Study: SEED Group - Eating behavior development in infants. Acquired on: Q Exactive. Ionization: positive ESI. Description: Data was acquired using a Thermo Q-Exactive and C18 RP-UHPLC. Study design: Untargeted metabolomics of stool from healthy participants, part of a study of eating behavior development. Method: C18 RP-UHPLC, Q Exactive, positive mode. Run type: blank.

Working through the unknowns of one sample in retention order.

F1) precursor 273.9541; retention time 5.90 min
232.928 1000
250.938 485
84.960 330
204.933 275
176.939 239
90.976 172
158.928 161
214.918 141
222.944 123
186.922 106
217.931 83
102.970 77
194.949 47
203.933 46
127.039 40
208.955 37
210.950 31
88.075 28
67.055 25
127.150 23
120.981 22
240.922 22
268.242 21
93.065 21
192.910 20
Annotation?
Reads as inorganic or metal-containing ion.

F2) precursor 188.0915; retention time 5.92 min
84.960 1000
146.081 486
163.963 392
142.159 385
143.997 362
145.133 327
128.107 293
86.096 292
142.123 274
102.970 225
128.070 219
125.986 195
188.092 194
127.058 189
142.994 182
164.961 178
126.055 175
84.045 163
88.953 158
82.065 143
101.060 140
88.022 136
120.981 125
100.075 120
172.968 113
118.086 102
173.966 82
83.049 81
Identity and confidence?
Tentative composition C8H14NO4+. Much of the strong signal is not assigned to this ion.

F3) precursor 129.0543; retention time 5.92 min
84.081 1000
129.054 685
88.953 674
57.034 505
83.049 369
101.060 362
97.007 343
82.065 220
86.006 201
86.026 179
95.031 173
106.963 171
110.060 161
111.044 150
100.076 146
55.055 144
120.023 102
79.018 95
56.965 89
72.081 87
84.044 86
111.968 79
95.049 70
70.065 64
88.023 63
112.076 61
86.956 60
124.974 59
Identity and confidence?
Precursor loses H2O to 111.044, CO to 101.060, CH2O2 to 83.049, C2H2O3 to 55.055. Small ions: 111.044 C6H7O2+, 101.060 C5H9O2+, 95.049 C6H7O+, 84.044 C4H6NO+, 83.049 C5H7O+, 57.034 C3H5O+, 55.055 C4H7+.

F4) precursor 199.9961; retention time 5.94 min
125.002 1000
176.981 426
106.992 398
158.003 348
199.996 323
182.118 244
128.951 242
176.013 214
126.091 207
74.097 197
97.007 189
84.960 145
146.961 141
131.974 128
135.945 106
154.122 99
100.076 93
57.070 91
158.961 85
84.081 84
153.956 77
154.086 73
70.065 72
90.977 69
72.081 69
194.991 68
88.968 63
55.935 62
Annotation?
Unknown.

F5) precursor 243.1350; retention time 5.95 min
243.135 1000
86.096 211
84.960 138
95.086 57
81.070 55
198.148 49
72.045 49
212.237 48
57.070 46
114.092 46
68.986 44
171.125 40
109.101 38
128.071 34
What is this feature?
Precursor loses C5H7NO3 to 114.092. Small ions: 128.071 C6H10NO2+, 114.092 C6H12NO+, 109.101 C8H13+, 95.086 C7H11+, 86.096 C5H12N+, 81.070 C6H9+, 72.045 C3H6NO+, 57.070 C4H9+.

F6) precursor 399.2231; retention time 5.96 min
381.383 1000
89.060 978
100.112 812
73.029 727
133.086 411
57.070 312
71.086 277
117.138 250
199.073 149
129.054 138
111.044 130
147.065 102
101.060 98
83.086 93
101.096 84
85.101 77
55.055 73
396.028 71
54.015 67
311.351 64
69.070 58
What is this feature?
Ion C17H35O10+, likely [M+H]+ of C17H34O10; structure open. A better scan would help confirm this.
Fragment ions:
  147.065 = C6H11O4+
  133.086 = C6H13O3+
  129.054 = C6H9O3+
  111.044 = C6H7O2+
  101.096 = C6H13O+
  101.060 = C5H9O2+
  89.060 = C4H9O2+
  85.101 = C6H13+
  83.086 = C6H11+
  73.029 = C3H5O2+
  71.086 = C5H11+
  69.070 = C5H9+
  57.070 = C4H9+
  55.055 = C4H7+
Structure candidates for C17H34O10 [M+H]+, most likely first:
  O=COCCOCCOCCOCCOCCOCCOCCOCCO (in silico), p=12%
  O=C(O)CCOCCOCCOCCOCCOCCOCCOCCO, p=11%
  other, p=77%

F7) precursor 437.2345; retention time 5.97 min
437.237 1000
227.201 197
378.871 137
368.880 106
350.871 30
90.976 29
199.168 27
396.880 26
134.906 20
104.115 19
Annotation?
Tentative composition C18H38NaO10+. This ion alone may not settle the call.

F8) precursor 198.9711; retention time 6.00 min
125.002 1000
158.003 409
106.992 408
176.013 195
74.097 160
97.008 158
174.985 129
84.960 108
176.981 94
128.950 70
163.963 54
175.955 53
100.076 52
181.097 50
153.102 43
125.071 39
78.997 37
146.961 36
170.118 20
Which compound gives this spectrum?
Reads as inorganic or metal-containing ion. A better scan would help confirm this.

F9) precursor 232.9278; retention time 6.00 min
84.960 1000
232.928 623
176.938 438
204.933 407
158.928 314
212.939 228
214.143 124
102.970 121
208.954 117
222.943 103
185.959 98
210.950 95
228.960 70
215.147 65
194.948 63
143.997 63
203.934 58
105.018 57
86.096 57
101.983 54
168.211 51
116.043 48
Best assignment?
Reads as inorganic or metal-containing ion.

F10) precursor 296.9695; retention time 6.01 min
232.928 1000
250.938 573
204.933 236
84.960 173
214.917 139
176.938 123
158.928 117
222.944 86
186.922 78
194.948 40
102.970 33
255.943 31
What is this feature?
Reads as inorganic or metal-containing ion.

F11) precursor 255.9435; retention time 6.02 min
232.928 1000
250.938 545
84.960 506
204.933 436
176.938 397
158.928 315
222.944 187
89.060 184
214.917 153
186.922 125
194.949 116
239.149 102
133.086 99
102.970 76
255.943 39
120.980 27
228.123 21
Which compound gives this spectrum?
Reads as inorganic or metal-containing ion.

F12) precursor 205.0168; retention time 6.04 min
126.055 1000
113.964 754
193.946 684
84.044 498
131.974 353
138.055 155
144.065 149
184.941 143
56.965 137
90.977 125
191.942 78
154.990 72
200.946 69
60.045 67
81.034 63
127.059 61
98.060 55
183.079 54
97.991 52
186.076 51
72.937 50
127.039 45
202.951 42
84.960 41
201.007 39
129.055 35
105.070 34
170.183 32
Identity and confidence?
Reads as inorganic or metal-containing ion. A better scan would help confirm this.

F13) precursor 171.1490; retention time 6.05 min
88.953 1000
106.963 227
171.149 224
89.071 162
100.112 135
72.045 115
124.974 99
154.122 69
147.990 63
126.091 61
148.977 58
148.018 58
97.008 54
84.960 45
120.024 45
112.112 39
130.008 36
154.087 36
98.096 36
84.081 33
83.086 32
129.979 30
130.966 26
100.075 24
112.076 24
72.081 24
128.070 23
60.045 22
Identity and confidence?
Tentative composition C9H19N2O+. Much of the strong signal is not assigned to this ion.

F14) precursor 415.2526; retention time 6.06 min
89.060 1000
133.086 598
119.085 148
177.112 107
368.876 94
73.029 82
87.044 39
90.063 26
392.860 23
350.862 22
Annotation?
Likely Nonaethylene glycol, OCCOCCOCCOCCOCCOCCOCCOCCOCCO (C18H38O10, [M+H]+).
Fragment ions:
  177.112 = C8H17O4+
  133.086 = C6H13O3+
  119.085 = C9H11+
  89.060 = C4H9O2+
  73.029 = C3H5O2+
Structure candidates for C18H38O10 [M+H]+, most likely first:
  Nonaethylene glycol, OCCOCCOCCOCCOCCOCCOCCOCCOCCO, p=88%
  other, p=12%

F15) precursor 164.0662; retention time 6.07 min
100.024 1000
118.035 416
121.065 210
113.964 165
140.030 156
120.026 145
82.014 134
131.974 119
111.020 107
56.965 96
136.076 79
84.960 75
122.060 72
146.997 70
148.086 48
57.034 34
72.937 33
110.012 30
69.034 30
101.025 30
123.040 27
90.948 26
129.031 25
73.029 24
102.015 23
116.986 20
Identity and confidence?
Unassigned.
